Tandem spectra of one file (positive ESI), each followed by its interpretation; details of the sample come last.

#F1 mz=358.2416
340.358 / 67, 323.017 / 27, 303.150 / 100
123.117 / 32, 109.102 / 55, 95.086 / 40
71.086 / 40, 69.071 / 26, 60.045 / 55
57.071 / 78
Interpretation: Low-mass fragments fit 123.117 C9H15+, 109.102 C8H13+, 95.086 C7H11+, 71.086 C5H11+, 69.071 C5H9+, 60.045 C2H6NO+, 57.071 C4H9+. No confident formula. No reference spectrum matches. Observed at 31.5 min.

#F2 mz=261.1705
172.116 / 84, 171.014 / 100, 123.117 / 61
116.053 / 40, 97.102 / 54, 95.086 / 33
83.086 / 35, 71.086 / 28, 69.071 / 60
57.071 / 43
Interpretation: Low-mass fragments fit 123.117 C9H15+, 97.102 C7H13+, 95.086 C7H11+, 83.086 C6H11+, 71.086 C5H11+, 69.071 C5H9+, 57.071 C4H9+. No confident formula. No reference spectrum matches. Observed at 31.6 min.

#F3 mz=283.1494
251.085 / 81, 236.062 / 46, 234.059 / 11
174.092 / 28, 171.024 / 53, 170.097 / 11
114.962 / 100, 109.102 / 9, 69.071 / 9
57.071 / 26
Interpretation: Tentative composition C12H28O3PS+. Confidence 0.54. Observed at 31.5 min.
Peak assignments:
  57.071 C4H9+
  69.071 C5H9+
  109.102 C8H13+ (loss of C4H15O3PS)
  114.962 H4O3PS+ (loss of C12H24)
  171.024 C4H12O3PS+ (loss of C8H16)

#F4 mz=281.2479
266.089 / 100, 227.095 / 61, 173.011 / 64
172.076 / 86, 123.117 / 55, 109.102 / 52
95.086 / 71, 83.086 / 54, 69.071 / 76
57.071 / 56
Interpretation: Composition C18H33O2+; not identified further. Confidence 1.00. Observed at 31.5 min.
Peak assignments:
  57.071 C4H9+
  69.071 C5H9+
  83.086 C6H11+ (loss of C12H22O2)
  95.086 C7H11+ (loss of C11H22O2)
  109.102 C8H13+ (loss of C10H20O2)
  123.117 C9H15+ (loss of C9H18O2)

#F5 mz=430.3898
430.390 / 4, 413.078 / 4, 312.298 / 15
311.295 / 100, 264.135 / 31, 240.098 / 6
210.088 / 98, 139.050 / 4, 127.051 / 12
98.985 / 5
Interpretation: Tentative composition C25H52NO4+. Observed at 31.5 min.

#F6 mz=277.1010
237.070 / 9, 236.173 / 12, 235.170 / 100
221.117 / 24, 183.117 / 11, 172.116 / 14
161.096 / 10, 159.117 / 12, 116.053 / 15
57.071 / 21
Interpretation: Tentative composition C14H17N2O2S+. The call may need more than this one scan. Observed at 31.6 min.

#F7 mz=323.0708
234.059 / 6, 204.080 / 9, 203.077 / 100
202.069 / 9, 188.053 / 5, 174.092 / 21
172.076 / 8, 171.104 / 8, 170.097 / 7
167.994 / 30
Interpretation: Ranked ion formulas (unconfirmed): C14H15N2O5S+, score 0.28. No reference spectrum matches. Observed at 31.5 min.

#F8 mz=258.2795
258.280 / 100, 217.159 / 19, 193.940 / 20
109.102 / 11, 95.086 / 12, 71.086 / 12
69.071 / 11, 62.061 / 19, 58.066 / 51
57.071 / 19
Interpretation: Tentative composition C16H36NO+. Confidence 0.90. Observed at 31.5 min.
Peak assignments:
  57.071 C4H9+
  58.066 C3H8N+
  62.061 C2H8NO+ (loss of C14H28)
  69.071 C5H9+ (loss of C11H27NO)
  71.086 C5H11+ (loss of C11H25NO)
  95.086 C7H11+ (loss of C9H25NO)
  109.102 C8H13+ (loss of C8H23NO)
  258.280 precursor

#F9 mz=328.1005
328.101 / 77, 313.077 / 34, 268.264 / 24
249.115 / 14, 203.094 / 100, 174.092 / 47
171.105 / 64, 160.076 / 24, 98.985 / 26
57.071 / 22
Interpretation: Low-mass fragments fit 57.071 C4H9+. Ranked ion formulas (unconfirmed): C18H18NO3S+, score 0.45. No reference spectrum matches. Observed at 31.6 min.

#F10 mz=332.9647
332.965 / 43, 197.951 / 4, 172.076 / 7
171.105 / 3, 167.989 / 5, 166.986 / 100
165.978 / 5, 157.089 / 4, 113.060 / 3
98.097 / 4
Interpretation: The ion at 166.986 would be the monomer if this is a proton-bound dimer. Ranked ion formulas (unconfirmed): C10H6FN2O6S2+, score 0.68. If right, neutral C10H5FN2O6S2, [M+H]+. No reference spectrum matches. Observed at 31.6 min.

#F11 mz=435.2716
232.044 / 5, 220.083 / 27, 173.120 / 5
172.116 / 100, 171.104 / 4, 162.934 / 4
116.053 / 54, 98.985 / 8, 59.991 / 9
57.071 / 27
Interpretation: Low-mass fragments fit 57.071 C4H9+. Ranked ion formulas (unconfirmed): C21H43N2O3S2+, score 0.09. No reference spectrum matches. Observed at 31.6 min.

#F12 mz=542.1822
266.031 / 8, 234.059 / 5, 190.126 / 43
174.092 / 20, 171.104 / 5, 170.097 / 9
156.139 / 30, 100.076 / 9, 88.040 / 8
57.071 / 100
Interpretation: Low-mass fragments fit 100.076 C5H10NO+, 88.040 C3H6NO2+, 57.071 C4H9+. No confident formula. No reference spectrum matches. Observed at 31.5 min.

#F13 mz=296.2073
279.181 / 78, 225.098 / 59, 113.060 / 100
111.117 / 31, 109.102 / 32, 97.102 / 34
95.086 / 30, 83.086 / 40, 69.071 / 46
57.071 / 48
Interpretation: Mass differences fit NH3 to 279.181. Low-mass fragments fit 95.086 C7H11+, 83.086 C6H11+, 69.071 C5H9+, 57.071 C4H9+. No confident formula. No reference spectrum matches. Observed at 31.5 min.

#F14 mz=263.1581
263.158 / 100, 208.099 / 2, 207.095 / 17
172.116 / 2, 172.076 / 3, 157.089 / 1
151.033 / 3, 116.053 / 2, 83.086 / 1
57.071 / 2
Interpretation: Ion C15H23N2S+, likely [M+H]+ of C15H22N2S; structure open. Confidence 0.75. Observed at 31.6 min.
Candidates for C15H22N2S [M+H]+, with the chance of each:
  N,N-dibutyl-1,3-benzothiazol-2-amine, CCCCN(CCCC)c1nc2ccccc2s1: 0.25
  N,N-bis(2-methylpropyl)-1,3-benzothiazol-2-amine, CC(C)CN(CC(C)C)c1nc2ccccc2s1: 0.04
  none of these: 0.71
Peak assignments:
  57.071 C4H9+
  83.086 C6H11+ (loss of C9H12N2S)
  116.053 C5H10NS+ (loss of C10H13N)
  151.033 C7H7N2S+ (loss of C8H16)
  172.116 C9H18NS+ (loss of C6H5N)
  207.095 C11H15N2S+ (loss of C4H8)
  263.158 precursor

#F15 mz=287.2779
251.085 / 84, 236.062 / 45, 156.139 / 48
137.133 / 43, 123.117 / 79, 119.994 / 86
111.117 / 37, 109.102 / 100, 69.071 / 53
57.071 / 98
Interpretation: Low-mass fragments fit 69.071 C5H9+, 57.071 C4H9+. No confident formula. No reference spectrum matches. Observed at 31.6 min.

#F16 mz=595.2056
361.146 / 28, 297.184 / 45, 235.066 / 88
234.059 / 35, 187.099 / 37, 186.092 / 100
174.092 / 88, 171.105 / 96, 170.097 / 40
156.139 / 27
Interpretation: No confident formula. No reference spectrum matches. Observed at 31.5 min.

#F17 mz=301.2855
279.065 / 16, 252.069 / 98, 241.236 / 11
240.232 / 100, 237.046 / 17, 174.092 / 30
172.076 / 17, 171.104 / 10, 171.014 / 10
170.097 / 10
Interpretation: Ion C17H37N2O2+, likely [M+H]+ of C17H36N2O2; structure open. Much of the strong signal is not assigned to this ion. Observed at 31.6 min.

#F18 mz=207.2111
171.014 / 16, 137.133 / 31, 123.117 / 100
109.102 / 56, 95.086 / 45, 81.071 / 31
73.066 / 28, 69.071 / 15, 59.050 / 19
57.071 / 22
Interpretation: Tentative composition C15H27+. The call may need more than this one scan. Confidence 0.84. Observed at 31.5 min.
Peak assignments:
  57.071 C4H9+ (loss of C11H18)
  69.071 C5H9+ (loss of C10H18)
  81.071 C6H9+ (loss of C9H18)
  95.086 C7H11+ (loss of C8H16)
  109.102 C8H13+ (loss of C7H14)
  123.117 C9H15+ (loss of C6H12)
  137.133 C10H17+ (loss of C5H10)

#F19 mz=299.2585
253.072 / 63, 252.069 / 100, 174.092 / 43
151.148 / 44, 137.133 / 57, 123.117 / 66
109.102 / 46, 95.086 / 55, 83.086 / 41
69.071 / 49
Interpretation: Composition C18H35O3+; not identified further. Confidence 0.97. Observed at 31.5 min.
Peak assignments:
  69.071 C5H9+
  83.086 C6H11+
  95.086 C7H11+
  109.102 C8H13+ (loss of C10H22O3)
  123.117 C9H15+ (loss of C9H20O3)
  137.133 C10H17+ (loss of C8H18O3)
  151.148 C11H19+ (loss of C7H16O3)

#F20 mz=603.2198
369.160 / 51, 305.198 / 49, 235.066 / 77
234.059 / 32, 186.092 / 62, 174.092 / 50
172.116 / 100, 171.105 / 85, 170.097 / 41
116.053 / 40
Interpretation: No confident formula. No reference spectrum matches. Observed at 31.5 min.

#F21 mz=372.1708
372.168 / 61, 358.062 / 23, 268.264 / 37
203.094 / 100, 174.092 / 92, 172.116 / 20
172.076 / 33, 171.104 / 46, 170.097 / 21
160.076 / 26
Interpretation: No confident formula. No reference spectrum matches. Observed at 31.5 min.

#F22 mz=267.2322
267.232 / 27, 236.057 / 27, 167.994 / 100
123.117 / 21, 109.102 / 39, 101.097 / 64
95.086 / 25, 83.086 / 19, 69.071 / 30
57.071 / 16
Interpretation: Composition C17H31O2+; not identified further. Confidence 0.97. Observed at 31.5 min.
Peak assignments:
  57.071 C4H9+
  69.071 C5H9+ (loss of C12H22O2)
  83.086 C6H11+ (loss of C11H20O2)
  95.086 C7H11+ (loss of C10H20O2)
  101.097 C6H13O+ (loss of C11H18O)
  109.102 C8H13+ (loss of C9H18O2)
  123.117 C9H15+ (loss of C8H16O2)
  267.232 precursor

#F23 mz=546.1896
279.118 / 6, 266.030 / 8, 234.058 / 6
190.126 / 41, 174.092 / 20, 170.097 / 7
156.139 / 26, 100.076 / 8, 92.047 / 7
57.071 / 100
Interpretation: Low-mass fragments fit 100.076 C5H10NO+, 57.071 C4H9+. No confident formula. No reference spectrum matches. Observed at 31.6 min.

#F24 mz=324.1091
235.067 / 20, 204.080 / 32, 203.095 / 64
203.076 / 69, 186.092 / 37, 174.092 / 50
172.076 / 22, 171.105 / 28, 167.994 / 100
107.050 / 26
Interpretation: Low-mass fragments fit 107.050 C7H7O+. No confident formula. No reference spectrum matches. Observed at 31.5 min.

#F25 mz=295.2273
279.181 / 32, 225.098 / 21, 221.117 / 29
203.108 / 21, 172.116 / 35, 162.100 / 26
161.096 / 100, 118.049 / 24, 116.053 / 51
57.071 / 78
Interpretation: Composition C18H31O3+; not identified further. Observed at 31.5 min.

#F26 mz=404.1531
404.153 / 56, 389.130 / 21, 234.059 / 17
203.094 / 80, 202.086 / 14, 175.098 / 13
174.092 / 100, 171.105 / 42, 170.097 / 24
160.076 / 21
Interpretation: Ranked ion formulas (unconfirmed): C21H26NO5S+, score 0.86. If right, neutral C21H25NO5S, [M+H]+. Assuming C21H26NO5S+: fragment formulas: 234.059 C12H12NO2S+, 175.098 C8H15O4+, 160.076 C10H10NO+. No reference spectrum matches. Observed at 31.5 min.

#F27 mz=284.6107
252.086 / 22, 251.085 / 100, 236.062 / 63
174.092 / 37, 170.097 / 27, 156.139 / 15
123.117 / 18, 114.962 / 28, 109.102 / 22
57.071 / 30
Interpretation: Low-mass fragments fit 57.071 C4H9+. No confident formula. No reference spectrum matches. Observed at 31.6 min.

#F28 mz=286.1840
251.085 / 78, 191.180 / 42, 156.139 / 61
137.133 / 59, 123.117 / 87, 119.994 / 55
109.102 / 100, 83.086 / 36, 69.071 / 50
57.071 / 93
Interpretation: Tentative composition C15H28NO2S+. Confidence 0.81. Observed at 31.5 min.
Peak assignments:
  57.071 C4H9+
  69.071 C5H9+
  83.086 C6H11+
  109.102 C8H13+ (loss of C7H15NO2S)
  123.117 C9H15+ (loss of C6H13NO2S)
  137.133 C10H17+ (loss of C5H11NO2S)
  156.139 C9H18NO+ (loss of C6H10OS)
  191.180 C14H23+ (loss of CH5NO2S)

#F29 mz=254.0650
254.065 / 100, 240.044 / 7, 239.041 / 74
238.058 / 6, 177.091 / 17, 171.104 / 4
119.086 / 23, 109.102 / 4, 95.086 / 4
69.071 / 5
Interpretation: Low-mass fragments fit 95.086 C7H11+, 69.071 C5H9+. No confident formula. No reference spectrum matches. Observed at 31.6 min.

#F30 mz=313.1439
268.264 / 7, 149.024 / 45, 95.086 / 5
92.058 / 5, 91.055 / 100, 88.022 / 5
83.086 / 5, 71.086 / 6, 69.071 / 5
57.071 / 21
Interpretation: [M+H]+ of C19H20O4; probably Benzyl butyl phthalate, CCCCOC(=O)c1ccccc1C(=O)OCc1ccccc1 or a near isomer. Confidence 0.89. Observed at 31.5 min.
Candidates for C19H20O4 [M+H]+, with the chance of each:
  Benzyl butyl phthalate, CCCCOC(=O)c1ccccc1C(=O)OCc1ccccc1: 0.89
  none of these: 0.11
Peak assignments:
  57.071 C4H9+
  69.071 C5H9+
  71.086 C5H11+
  83.086 C6H11+
  91.055 C7H7+
  95.086 C7H11+
  149.024 C8H5O3+ (loss of C11H16O)

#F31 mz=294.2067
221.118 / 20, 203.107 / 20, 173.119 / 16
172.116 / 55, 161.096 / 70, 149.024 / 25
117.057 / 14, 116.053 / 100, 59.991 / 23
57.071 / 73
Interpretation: Composition C17H28NO3+; not identified further. Observed at 31.5 min.

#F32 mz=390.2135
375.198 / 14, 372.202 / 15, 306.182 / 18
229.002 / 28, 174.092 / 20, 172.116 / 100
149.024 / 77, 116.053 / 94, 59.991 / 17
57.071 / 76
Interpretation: Low-mass fragments fit 57.071 C4H9+. Ranked ion formulas (unconfirmed): C19H36NO3S2+, score 0.11. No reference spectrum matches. Observed at 31.5 min.

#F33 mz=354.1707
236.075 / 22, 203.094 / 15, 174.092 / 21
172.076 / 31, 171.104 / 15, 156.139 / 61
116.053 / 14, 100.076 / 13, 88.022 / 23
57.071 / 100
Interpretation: Low-mass fragments fit 100.076 C5H10NO+, 57.071 C4H9+. No confident formula. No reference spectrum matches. Observed at 31.6 min.

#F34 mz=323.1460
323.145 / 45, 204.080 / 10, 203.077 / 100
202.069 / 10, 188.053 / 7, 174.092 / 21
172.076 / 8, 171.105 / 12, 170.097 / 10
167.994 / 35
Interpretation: No confident formula. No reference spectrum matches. Observed at 31.5 min.

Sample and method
Source given for the study: environmental samples
Method: amino acid targeted analysis
Material: fracking fluid
Study: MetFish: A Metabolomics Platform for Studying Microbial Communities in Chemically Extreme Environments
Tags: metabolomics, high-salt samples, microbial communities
